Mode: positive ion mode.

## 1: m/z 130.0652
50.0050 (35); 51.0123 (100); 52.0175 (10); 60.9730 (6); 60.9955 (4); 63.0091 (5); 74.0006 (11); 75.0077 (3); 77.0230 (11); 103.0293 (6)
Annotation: Ion formula probably C9H8N+. Much of the strong signal is not assigned to this ion. Elutes at 0.8 min.

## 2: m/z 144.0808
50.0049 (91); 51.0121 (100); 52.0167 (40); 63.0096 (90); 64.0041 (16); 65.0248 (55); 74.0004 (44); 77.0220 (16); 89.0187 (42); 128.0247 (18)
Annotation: The ion is C10H10N+. A better scan would help confirm this. Much of the strong signal is not assigned to this ion. Elutes at 0.8 min.

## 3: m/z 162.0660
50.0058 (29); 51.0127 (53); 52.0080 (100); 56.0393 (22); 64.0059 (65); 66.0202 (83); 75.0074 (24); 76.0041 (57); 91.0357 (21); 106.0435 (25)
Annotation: Ion formula probably C8H8N3O+. A better scan would help confirm this. Much of the strong signal is not assigned to this ion. Elutes at 0.8 min.

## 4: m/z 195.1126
65.0387 (45) <C5H5+>; 67.0278 (24) <C3H3N2+>; 68.0480 (29) <C4H6N+>; 70.0639 (100) <C4H8N+>; 77.0362 (27); 78.0429 (22); 97.0108 (23); 115.0531 (29) <C9H7+ (loss of CH8N2O2)>; 140.0459 (37); 167.0569 (25)
Annotation: Ion formula probably C10H15N2O2+. Elutes at 0.9 min.

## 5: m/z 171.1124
51.0247 (45); 52.0296 (26); 52.0374 (30); 62.0134 (24); 63.0225 (100) <C5H3+>; 67.0427 (21); 74.0125 (33); 77.0357 (76); 95.9044 (39); 118.0552 (32)
Annotation: Likely formula C8H14N2O2 ([M+H]+, ion C8H15N2O2+). A better scan would help confirm this. Elutes at 0.9 min.

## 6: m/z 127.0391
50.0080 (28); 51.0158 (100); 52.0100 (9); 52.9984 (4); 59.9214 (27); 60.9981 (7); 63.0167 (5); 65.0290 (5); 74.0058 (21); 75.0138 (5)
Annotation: Ion formula probably C6H7O3+. Much of the strong signal is not assigned to this ion. Elutes at 0.9 min.

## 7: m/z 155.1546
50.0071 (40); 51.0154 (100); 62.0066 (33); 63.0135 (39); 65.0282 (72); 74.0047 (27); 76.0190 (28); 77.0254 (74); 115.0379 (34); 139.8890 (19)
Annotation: Ion formula probably C9H19N2+. A better scan would help confirm this. Much of the strong signal is not assigned to this ion. Elutes at 0.9 min.

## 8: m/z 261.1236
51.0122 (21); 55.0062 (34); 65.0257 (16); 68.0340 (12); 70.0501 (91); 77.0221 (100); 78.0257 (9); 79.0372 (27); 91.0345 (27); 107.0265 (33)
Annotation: The ion is C14H17N2O3+. A better scan would help confirm this. Elutes at 0.9 min.

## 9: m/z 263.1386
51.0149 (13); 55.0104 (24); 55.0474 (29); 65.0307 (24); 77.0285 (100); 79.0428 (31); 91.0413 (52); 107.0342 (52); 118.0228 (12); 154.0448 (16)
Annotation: The ion is C14H19N2O3+. A better scan would help confirm this. Much of the strong signal is not assigned to this ion. Elutes at 1.0 min.

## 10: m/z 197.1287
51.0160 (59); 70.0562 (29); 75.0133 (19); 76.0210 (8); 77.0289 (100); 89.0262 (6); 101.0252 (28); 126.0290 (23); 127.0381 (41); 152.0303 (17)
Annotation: Ion formula probably C10H17N2O2+. A better scan would help confirm this. Much of the strong signal is not assigned to this ion. Elutes at 1.0 min.

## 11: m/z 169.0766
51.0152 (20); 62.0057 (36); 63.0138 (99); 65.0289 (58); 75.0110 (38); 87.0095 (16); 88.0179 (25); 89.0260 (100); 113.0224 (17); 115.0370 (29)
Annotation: The ion is C11H9N2+. A better scan would help confirm this. Much of the strong signal is not assigned to this ion. Elutes at 1.0 min.

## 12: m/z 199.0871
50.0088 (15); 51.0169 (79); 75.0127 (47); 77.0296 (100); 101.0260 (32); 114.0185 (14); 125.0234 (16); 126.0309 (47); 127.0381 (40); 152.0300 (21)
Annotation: The ion is C12H11N2O+. A better scan would help confirm this. Much of the strong signal is not assigned to this ion. Elutes at 1.0 min.

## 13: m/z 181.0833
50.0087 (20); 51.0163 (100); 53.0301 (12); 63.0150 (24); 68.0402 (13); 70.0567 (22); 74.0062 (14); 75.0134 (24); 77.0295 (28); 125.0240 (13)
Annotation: Ion formula probably C10H13O3+. A better scan would help confirm this. Much of the strong signal is not assigned to this ion. Elutes at 1.0 min.

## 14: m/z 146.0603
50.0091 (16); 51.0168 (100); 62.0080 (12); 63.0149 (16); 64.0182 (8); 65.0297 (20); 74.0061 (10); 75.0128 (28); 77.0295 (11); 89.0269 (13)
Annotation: The ion is C9H8NO+. Much of the strong signal is not assigned to this ion. Elutes at 1.1 min.

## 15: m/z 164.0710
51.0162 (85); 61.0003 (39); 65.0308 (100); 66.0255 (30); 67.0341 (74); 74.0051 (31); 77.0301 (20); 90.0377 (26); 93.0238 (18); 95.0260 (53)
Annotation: Ion formula probably C9H10NO2+. A better scan would help confirm this. Much of the strong signal is not assigned to this ion. Elutes at 1.1 min.

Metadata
Species: Antarctic bacteria
Mass spectrometer: Agilent QTOF
Sample: medium: M2
Title: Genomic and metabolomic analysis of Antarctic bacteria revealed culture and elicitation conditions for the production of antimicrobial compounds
